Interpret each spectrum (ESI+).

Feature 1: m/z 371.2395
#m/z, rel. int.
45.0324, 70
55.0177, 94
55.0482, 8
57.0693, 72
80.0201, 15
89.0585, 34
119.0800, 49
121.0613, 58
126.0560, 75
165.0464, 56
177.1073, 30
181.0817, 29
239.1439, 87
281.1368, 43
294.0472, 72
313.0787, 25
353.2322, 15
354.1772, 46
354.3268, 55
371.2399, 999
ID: By mass alone: 89.0585 C4H9O2+, 57.0693 C4H9+, 55.0177 C3H3O+, 45.0324 C2H5O+. Formula: undetermined. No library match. RT = 1444 s

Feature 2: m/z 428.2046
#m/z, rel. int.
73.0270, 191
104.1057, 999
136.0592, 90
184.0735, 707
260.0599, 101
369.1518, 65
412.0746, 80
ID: Best ion formula, uncertain: C17H35NO9P+. A better scan would help confirm this. RT = 1448 s

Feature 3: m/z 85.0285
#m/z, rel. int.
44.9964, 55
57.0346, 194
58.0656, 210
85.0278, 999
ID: Ion formula C4H5O2+; adduct and structure open. A better scan would help confirm this. RT = 1451 s

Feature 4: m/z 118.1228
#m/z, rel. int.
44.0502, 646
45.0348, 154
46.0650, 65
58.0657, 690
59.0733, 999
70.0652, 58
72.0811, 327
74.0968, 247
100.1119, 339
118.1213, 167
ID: Likely N,N-Diethylethanolamine, CCN(CC)CCO (C6H15NO, [M+H]+). Estimated probability 0.80. RT = 1455 s.
Structure candidates for C6H15NO [M+H]+, most likely first: N,N-Diethylethanolamine, CCN(CC)CCO 80%; something else 20%
Assigned peaks: 44.0502: C2H6N+ (loss of C4H10O); 46.0650: C2H8N+ (loss of C4H8O); 58.0657: C3H8N+ (loss of C3H8O); 70.0652: C4H8N+ (loss of C2H8O); 72.0811: C4H10N+ (loss of C2H6O); 74.0968: C4H12N+ (loss of C2H4O); 100.1119: C6H14N+ (loss of H2O); 118.1213: C6H16NO+ (precursor)

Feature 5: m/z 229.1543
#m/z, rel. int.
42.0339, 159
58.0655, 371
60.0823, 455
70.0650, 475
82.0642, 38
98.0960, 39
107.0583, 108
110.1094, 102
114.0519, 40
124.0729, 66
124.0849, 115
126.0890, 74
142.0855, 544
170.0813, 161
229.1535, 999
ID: Tentatively Tmap, CC(C(=O)N1CCCC1C(=O)[O-])[N+](C)(C)C (C11H21N2O3, [M]+). Estimated probability 0.67. RT = 1468 s.
Structure candidates for C11H20N2O3 [M]+, most likely first: Tmap, CC(C(=O)N1CCCC1C(=O)[O-])[N+](C)(C)C 67%; something else 33%
Assigned peaks: 42.0339: C2H4N+; 58.0655: C3H8N+; 70.0650: C4H8N+; 82.0642: C5H8N+; 98.0960: C6H12N+; 142.0855: C7H12NO2+ (loss of C4H9NO); 170.0813: C8H12NO3+ (loss of C3H9N); 229.1535: C11H21N2O3+ (precursor)

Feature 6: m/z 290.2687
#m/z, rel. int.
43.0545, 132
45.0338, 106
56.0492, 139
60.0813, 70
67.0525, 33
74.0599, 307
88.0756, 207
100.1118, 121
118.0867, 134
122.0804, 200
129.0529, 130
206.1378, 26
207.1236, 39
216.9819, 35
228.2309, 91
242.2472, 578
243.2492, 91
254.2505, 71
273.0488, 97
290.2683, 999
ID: C16H36NO3+; most likely C16H35NO3 as [M+H]+. No structure assigned. Estimated probability 0.74. RT = 1473 s.
Structure candidates for C16H35NO3 [M+H]+, most likely first: N,N-bis(2-hydroxyethyl)dodecan-1-amine oxide, CCCCCCCCCCCC[N+]([O-])(CCO)CCO 37%; something else 63%
Assigned peaks: 43.0545: C3H7+; 45.0338: C2H5O+; 56.0492: C3H6N+; 60.0813: C3H10N+; 74.0599: C3H8NO+; 88.0756: C4H10NO+; 100.1118: C6H14N+; 118.0867: C5H12NO2+; 122.0804: C4H12NO3+; 228.2309: C14H30NO+ (loss of C2H6O2); 242.2472: C15H32NO+ (loss of CH4O2); 290.2683: C16H36NO3+ (precursor)

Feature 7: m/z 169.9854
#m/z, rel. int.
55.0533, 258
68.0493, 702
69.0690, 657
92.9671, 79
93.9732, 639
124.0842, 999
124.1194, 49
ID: Formula: undetermined. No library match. RT = 1478 s

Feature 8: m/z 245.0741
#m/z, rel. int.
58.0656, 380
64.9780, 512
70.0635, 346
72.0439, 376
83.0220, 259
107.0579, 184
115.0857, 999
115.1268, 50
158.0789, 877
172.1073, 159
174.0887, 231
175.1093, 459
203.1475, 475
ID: Neutral losses: C6H10O5 to 83.0220. By mass alone: 115.0857 C5H11N2O+, 72.0439 C3H6NO+, 58.0656 C3H8N+. Formula: undetermined. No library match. RT = 1481 s

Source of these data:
Organism: Homo sapiens
Instrument: 6545 Q-TOF LC/MS
Sample: dose: 5 uL injection
Study: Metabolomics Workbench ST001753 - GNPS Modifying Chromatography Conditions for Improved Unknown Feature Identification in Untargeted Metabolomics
Tags: GNPS
Accession: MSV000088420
